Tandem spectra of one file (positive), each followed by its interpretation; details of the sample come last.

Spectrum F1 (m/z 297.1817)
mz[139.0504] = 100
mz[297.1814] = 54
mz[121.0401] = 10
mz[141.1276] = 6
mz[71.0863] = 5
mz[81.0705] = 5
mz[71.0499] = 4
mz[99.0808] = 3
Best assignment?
Small ions: 141.1276 C9H17O+, 139.0504 C6H7N2O2+. Ranked ion formulas (unconfirmed): C15H25N2O4+ (73% of fragment height). tR 2.7 min.

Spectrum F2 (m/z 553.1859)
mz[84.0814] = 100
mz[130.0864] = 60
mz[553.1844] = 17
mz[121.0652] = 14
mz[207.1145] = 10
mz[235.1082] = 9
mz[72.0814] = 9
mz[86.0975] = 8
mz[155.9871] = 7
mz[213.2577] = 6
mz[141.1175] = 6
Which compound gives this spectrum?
Small ions: 130.0864 C6H12NO2+, 121.0652 C8H9O+, 84.0814 C5H10N+, 72.0814 C4H10N+. Commonly read as 84.0814 (lysine or pipecolate immonium), though other structures fit. tR 2.5 min.

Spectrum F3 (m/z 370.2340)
mz[370.2334] = 100 (C18H32N3O5+ precursor)
mz[110.0717] = 43 (C5H8N3+)
mz[324.2281] = 27 (C17H30N3O3+)
mz[156.0768] = 19 (C6H10N3O2+)
mz[95.0608] = 6 (C5H7N2+)
mz[112.0871] = 5 (C5H10N3+)
mz[86.0967] = 4 (C5H12N+)
mz[326.2460] = 3
mz[111.0749] = 2
mz[70.0657] = 2 (C4H8N+)
mz[84.0815] = 2 (C5H10N+)
mz[129.1019] = 2
Annotation?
Tentative composition C18H32N3O5+. Class: Carboxylic acids and derivatives. tR 2.5 min.

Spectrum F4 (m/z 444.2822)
mz[72.0815] = 100 (C4H10N+)
mz[214.1189] = 85 (C9H16N3O3+)
mz[186.1241] = 25 (C8H16N3O2+)
mz[197.0922] = 15 (C9H13N2O3+)
mz[169.0977] = 14 (C8H13N2O2+)
mz[231.1712] = 13 (C11H23N2O3+)
mz[313.1869] = 12 (C14H25N4O4+)
mz[86.0971] = 9 (C5H12N+)
mz[268.1660] = 7 (C13H22N3O3+)
mz[70.0660] = 5 (C4H8N+)
mz[127.0872] = 5 (C6H11N2O+)
mz[141.1023] = 4
mz[132.1025] = 4
mz[73.0848] = 3
What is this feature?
C20H38N5O6+; most likely C20H37N5O6 as [M+H]+. No structure assigned. tR 2.7 min.

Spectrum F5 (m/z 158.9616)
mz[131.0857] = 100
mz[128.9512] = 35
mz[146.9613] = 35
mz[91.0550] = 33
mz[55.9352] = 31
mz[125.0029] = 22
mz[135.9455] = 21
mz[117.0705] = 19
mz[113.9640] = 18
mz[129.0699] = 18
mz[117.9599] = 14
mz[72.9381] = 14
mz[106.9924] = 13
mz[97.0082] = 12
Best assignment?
Likely iron adduct ion: FeC3H5NO3+. tR 2.6 min.

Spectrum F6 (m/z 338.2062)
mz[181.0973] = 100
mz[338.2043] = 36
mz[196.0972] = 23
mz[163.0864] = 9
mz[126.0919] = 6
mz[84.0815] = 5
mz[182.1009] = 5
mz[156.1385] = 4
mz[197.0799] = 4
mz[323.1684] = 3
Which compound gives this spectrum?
Small ions: 126.0919 C7H12NO+, 84.0815 C5H10N+. Ranked ion formulas (unconfirmed): C17H28N3O4+ (83% of fragment height). tR 2.8 min.

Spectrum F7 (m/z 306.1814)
mz[306.1813] = 100 (C16H24N3O3+ precursor)
mz[289.1547] = 31 (C16H21N2O3+)
mz[167.0817] = 22 (C8H11N2O2+)
mz[201.0944] = 14
mz[146.0273] = 14
mz[149.0710] = 14 (C8H9N2O+)
mz[138.0916] = 12 (C8H12NO+)
mz[288.1271] = 8
mz[180.1021] = 8 (C10H14NO2+)
mz[261.1241] = 8 (C14H17N2O3+)
mz[232.1212] = 7 (C13H16N2O2+•)
mz[181.0968] = 6 (C9H13N2O2+)
mz[260.1128] = 6
mz[95.0861] = 5 (C7H11+)
Which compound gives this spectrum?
Tentative composition C16H24N3O3+. This scan alone may not settle the call. tR 2.9 min.

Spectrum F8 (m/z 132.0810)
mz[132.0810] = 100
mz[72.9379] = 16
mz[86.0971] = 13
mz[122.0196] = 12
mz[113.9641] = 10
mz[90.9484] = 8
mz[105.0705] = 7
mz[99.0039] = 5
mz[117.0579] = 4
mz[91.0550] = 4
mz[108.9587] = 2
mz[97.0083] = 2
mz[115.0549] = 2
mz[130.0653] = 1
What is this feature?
Tentative composition C9H10N+. tR 2.6 min.

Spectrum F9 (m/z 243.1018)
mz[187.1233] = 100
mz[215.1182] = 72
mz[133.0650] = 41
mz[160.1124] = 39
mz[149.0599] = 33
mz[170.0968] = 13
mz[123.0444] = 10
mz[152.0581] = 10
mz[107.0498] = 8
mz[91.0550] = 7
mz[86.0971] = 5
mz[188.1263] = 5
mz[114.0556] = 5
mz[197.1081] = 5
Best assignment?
Tentative composition C15H15O3+. Some main peaks are unassigned, so the spectrum may be mixed. tR 2.8 min.

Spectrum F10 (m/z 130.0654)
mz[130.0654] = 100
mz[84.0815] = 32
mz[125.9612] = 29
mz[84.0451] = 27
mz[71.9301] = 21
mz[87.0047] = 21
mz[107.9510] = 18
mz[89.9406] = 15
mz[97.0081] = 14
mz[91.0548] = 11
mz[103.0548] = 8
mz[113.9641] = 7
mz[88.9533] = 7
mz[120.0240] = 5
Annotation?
Tentative composition C9H8N+. This scan alone may not settle the call. Some main peaks are unassigned, so the spectrum may be mixed. tR 2.8 min.

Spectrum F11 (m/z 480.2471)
mz[480.2477] = 100 (C25H35N3NaO5+ precursor)
mz[70.0662] = 11 (C4H8N+)
mz[86.0973] = 9 (C5H12N+)
mz[129.1028] = 9 (C6H13N2O+)
mz[430.0882] = 9
mz[362.8419] = 8
mz[368.1495] = 8 (C21H22NO5+)
mz[306.0186] = 7
mz[84.0812] = 7 (C5H10N+)
Which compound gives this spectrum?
C25H35N3NaO5+; most likely C25H35N3O5 as [M+Na]+. No structure assigned. Class: Phenols. Another ion of the same compound would help confirm this. tR 2.6 min.

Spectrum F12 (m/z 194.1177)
mz[194.1178] = 100 (C11H16NO2+ precursor)
mz[135.0443] = 50 (C8H7O2+)
mz[58.0660] = 17 (C3H8N+)
mz[138.1282] = 5 (C9H16N+)
mz[166.1229] = 5 (C10H16NO+)
mz[107.0497] = 5 (C7H7O+)
mz[124.1124] = 4 (C8H14N+)
mz[133.1011] = 4 (C10H13+)
mz[93.0704] = 4 (C7H9+)
mz[123.0919] = 4
mz[149.0959] = 3 (C10H13O+)
mz[135.0807] = 3 (C9H11O+)
mz[121.0656] = 3 (C8H9O+)
mz[97.1017] = 2 (C7H13+)
Annotation?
Tentatively (4-carboxyphenyl)methyl-trimethylazanium, C[N+](C)(C)Cc1ccc(C(=O)O)cc1 (C11H16NO2, [M]+). tR 2.7 min.
Chance of each structure for C11H16NO2 [M]+: (4-carboxyphenyl)methyl-trimethylazanium, C[N+](C)(C)Cc1ccc(C(=O)O)cc1 51%; (3-carboxyphenyl)methyl-trimethylazanium, C[N+](C)(C)Cc1cccc(C(=O)O)c1 6%; something else 43%

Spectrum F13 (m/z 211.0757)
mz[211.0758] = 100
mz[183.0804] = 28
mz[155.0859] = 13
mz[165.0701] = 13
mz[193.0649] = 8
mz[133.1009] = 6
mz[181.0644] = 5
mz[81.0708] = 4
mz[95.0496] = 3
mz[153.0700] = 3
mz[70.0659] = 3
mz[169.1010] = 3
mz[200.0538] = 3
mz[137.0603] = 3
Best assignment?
Precursor loses H2O to 193.0649, CO to 183.0804, CH2O to 181.0644, CH2O2 to 165.0701. Small ions: 155.0859 C12H11+, 133.1009 C10H13+, 70.0659 C4H8N+. tR 2.5 min.

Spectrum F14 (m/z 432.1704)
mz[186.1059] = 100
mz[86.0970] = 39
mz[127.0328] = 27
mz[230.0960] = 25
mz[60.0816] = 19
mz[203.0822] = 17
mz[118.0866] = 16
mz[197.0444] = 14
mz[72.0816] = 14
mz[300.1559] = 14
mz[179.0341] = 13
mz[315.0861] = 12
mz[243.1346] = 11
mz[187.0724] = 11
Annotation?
Small ions: 118.0866 C5H12NO2+, 86.0970 C5H12N+. Commonly read as 86.0970 (leucine or isoleucine immonium), though other structures fit. tR 2.5 min.

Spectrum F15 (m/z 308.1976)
mz[183.1131] = 100 (C9H15N2O2+)
mz[308.1969] = 78 (C16H26N3O3+ precursor)
mz[211.0755] = 45
mz[166.0864] = 32 (C9H12NO2+)
mz[165.1022] = 18 (C9H13N2O+)
mz[225.0910] = 18
mz[291.1238] = 13
mz[123.0921] = 12 (C7H11N2+)
mz[126.0918] = 12 (C7H12NO+)
mz[83.0864] = 7 (C6H11+)
mz[290.1855] = 7
mz[263.1061] = 7
mz[86.0969] = 5 (C5H12N+)
mz[184.1164] = 5
Annotation?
Tentative composition C16H26N3O3+. tR 2.7 min.

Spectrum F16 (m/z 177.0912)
mz[132.0810] = 100
mz[177.0911] = 83 (C11H13O2+ precursor)
mz[149.0963] = 45 (C10H13O+)
mz[131.0857] = 38 (C10H11+)
mz[159.0805] = 31 (C11H11O+)
mz[117.0704] = 23 (C9H9+)
mz[95.0497] = 12 (C6H7O+)
mz[119.0494] = 11 (C8H7O+)
mz[93.0704] = 11 (C7H9+)
mz[91.0549] = 10 (C7H7+)
mz[135.0806] = 8 (C9H11O+)
mz[107.0855] = 7 (C8H11+)
mz[105.0703] = 7 (C8H9+)
mz[79.0548] = 7 (C6H7+)
What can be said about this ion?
C11H13O2+; most likely C11H12O2 as [M+H]+. No structure assigned. tR 2.6 min.
Chance of each structure for C11H12O2 [M+H]+: tetracyclo[6.3.0.02,6.05,9]undecane-3,11-dione, O=C1CC2C3CC(=O)C4C3CC2C14 6%; 2,3a,5,6,7,7a-hexahydro-1H-cyclopenta[a]pentalene-3,4-dione, O=C1CCC2=C1C1C(=O)CCC1C2 4%; something else 90%

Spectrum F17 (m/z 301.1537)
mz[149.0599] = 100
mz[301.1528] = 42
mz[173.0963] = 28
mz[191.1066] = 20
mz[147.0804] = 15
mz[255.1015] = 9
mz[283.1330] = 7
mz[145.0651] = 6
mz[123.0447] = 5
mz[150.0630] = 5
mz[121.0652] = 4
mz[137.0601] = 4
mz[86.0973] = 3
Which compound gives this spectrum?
Ranked ion formulas (unconfirmed): C17H21N2O3+ (77% of fragment height); C13H27NaO4P+ (68% of fragment height). tR 2.6 min.

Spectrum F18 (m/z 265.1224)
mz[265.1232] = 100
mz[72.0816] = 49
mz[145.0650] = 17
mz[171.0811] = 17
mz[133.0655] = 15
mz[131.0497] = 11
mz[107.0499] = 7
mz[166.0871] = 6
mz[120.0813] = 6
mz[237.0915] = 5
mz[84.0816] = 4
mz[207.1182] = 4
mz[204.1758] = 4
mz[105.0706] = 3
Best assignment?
Precursor loses C2H4 to 237.0915. Small ions: 120.0813 C8H10N+, 107.0499 C7H7O+, 105.0706 C8H9+. tR 2.8 min.

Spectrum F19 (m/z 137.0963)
mz[137.0963] = 100 (C9H13O+ precursor)
mz[91.0548] = 45 (C7H7+)
mz[93.0704] = 39 (C7H9+)
mz[95.0860] = 38 (C7H11+)
mz[67.0550] = 36 (C5H7+)
mz[119.0858] = 29 (C9H11+)
mz[81.0705] = 24 (C6H9+)
mz[128.9510] = 24
mz[109.1016] = 24 (C8H13+)
mz[55.9353] = 16
mz[69.0342] = 15 (C4H5O+)
mz[95.0499] = 15 (C6H7O+)
mz[96.0450] = 13
mz[55.0187] = 12 (C3H3O+)
What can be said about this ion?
C9H13O+; most likely C9H12O as [M+H]+. No structure assigned. tR 2.7 min.

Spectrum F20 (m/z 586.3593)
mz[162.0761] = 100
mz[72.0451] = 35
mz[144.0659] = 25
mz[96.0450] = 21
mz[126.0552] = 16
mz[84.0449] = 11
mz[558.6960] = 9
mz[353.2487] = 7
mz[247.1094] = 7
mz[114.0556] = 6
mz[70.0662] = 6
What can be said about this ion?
Small ions: 144.0659 C6H10NO3+, 126.0552 C6H8NO2+, 114.0556 C5H8NO2+, 96.0450 C5H6NO+, 84.0449 C4H6NO+, 72.0451 C3H6NO+. tR 2.8 min.

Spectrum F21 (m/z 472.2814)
mz[206.1174] = 100 (C12H16NO2+)
mz[72.0815] = 79 (C4H10N+)
mz[472.2810] = 75 (C26H38N3O5+ precursor)
mz[236.1284] = 66 (C13H18NO3+)
mz[205.1334] = 20 (C12H17N2O+)
mz[137.0597] = 14 (C8H9O2+)
mz[86.0973] = 12 (C5H12N+)
mz[455.2533] = 12 (C26H35N2O5+)
mz[107.0497] = 11 (C7H7O+)
mz[235.1460] = 9
mz[84.0815] = 9 (C5H10N+)
mz[112.1129] = 9 (C7H14N+)
mz[401.2095] = 9
mz[426.8666] = 9
Identity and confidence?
Tentative composition C26H38N3O5+. tR 2.9 min.
Chance of each structure for C26H37N3O5 [M+H]+: COc1cc(CCC(=O)NCCCCNCCCNC(=O)CCc2ccc(O)cc2)ccc1O (in silico) 11%; something else 89%

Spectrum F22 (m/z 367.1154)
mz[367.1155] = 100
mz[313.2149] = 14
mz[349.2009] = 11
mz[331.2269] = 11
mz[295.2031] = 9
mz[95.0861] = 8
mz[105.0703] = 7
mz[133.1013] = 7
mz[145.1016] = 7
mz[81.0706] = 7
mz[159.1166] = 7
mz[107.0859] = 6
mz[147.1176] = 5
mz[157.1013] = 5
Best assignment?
Small ions: 159.1166 C12H15+, 157.1013 C12H13+, 147.1176 C11H15+, 145.1016 C11H13+, 133.1013 C10H13+, 107.0859 C8H11+, 105.0703 C8H9+, 95.0861 C7H11+, 81.0706 C6H9+. tR 2.8 min.

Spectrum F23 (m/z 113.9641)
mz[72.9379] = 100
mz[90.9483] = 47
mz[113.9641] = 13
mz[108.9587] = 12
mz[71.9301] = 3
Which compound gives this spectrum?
Likely iron adduct ion: FeC2H4NO+. tR 2.6 min.

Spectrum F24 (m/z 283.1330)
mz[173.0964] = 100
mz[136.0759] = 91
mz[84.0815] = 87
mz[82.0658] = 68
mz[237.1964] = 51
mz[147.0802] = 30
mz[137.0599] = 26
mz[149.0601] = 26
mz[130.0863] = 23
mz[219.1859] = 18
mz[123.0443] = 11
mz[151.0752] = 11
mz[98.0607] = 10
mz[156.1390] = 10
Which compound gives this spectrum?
Small ions: 156.1390 C9H18NO+, 136.0759 C8H10NO+, 130.0863 C6H12NO2+, 123.0443 C7H7O2+, 98.0607 C5H8NO+, 84.0815 C5H10N+, 82.0658 C5H8N+. Commonly read as 136.0759 (tyrosine immonium), 84.0815 (lysine or pipecolate immonium), though other structures fit. tR 2.6 min.

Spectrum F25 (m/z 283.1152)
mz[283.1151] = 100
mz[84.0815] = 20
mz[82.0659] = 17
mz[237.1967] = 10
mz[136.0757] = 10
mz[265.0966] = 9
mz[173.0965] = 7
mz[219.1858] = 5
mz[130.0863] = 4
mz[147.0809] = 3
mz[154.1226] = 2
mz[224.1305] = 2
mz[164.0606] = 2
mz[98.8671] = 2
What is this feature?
Small ions: 136.0757 C8H10NO+, 130.0863 C6H12NO2+, 82.0659 C5H8N+. Commonly read as 136.0757 (tyrosine immonium), though other structures fit. tR 2.6 min.

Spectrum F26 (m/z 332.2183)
mz[173.1287] = 100 (C8H17N2O2+)
mz[86.0971] = 41 (C5H12N+)
mz[201.1236] = 27 (C9H17N2O3+)
mz[87.0561] = 9 (C3H7N2O+)
mz[60.0452] = 8 (C2H6NO+)
mz[109.1015] = 7 (C8H13+)
mz[84.0812] = 6 (C5H10N+)
mz[70.0660] = 6 (C4H8N+)
mz[267.1747] = 6
mz[81.0709] = 6 (C6H9+)
mz[80.1127] = 4
Identity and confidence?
[M+H]+ of C15H29N3O5; a weak lead is Ser-Ile-Leu, CCC(C)C(NC(=O)C(N)CO)C(=O)NC(CC(C)C)C(=O)O or something close to it. tR 2.7 min.
Chance of each structure for C15H29N3O5 [M+H]+: Ser-Ile-Ile, CCC(C)C(NC(=O)C(NC(=O)C(N)CO)C(C)CC)C(=O)O 16%; Ser-Ile-Leu, CCC(C)C(NC(=O)C(N)CO)C(=O)NC(CC(C)C)C(=O)O 10%; Ser-Leu-Leu, CC(C)CC(NC(=O)C(CC(C)C)NC(=O)C(N)CO)C(=O)O 4%; Ser-Leu-Ile, CCC(C)C(NC(=O)C(CC(C)C)NC(=O)C(N)CO)C(=O)O 4%; something else 66%

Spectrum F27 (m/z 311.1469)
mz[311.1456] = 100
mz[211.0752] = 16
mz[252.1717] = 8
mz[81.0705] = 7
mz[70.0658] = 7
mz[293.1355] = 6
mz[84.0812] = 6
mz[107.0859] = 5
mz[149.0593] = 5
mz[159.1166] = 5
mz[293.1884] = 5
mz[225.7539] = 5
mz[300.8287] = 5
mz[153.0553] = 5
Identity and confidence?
Small ions: 159.1166 C12H15+, 107.0859 C8H11+, 84.0812 C5H10N+, 81.0705 C6H9+, 70.0658 C4H8N+. Commonly read as 84.0812 (lysine or pipecolate immonium), 70.0658 (proline immonium), though other structures fit. tR 2.6 min.

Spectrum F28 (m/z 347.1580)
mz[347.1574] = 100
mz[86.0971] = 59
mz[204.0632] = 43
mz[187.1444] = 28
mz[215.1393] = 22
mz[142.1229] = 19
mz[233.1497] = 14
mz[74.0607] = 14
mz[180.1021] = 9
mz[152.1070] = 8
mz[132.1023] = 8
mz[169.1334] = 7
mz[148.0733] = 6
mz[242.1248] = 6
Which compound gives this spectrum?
Small ions: 152.1070 C9H14NO+, 142.1229 C8H16NO+, 132.1023 C6H14NO2+, 86.0971 C5H12N+, 74.0607 C3H8NO+. Commonly read as 86.0971 (leucine or isoleucine immonium), though other structures fit. tR 2.8 min.

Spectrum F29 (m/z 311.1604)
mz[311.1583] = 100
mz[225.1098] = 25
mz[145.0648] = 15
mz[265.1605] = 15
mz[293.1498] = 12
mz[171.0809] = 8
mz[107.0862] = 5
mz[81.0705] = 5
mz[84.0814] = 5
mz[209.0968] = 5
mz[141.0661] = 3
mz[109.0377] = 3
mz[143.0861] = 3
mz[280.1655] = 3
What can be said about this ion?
Precursor loses H2O to 293.1498. Small ions: 143.0861 C11H11+, 141.0661 C6H9N2O2+, 107.0862 C8H11+, 84.0814 C5H10N+, 81.0705 C6H9+. Commonly read as 84.0814 (lysine or pipecolate immonium), though other structures fit. tR 2.8 min.

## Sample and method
Source: Rattus norvegicus
Mass spectrometer: Q Exactive
This injection: material: feces; method: C18 reverse phase, positive mode, Q Exactive; strain: Sprague Dawley; time: time point 2; extract: methanol-water methanol-water (1:1); treatment: prebiotic diet (GOS and polydextrose); latitude and longitude as deposited: 42.06 N, 87.67 W
Dataset: ONR Primary - Stool and Plasma
Repository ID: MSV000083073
